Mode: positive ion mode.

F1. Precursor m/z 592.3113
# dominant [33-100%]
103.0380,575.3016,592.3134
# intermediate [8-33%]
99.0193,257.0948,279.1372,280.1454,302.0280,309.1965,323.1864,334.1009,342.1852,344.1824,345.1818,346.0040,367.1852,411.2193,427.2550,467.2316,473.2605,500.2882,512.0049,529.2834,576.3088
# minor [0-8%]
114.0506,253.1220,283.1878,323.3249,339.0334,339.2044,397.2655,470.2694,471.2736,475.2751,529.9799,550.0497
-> Small ions: 103.0380 C4H7O3+. Formula: undetermined. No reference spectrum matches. tR 386 s.

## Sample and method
Sample origin: Homo sapiens
Instrument: micrOTOF-Q II
Study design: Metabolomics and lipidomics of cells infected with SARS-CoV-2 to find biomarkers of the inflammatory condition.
Method: HPLC-MS, micrOTOF-Q II
Study: Study on the metabolomics and lipidomics approach of cells infected by SARS-CoV-2 virus (Brazil)
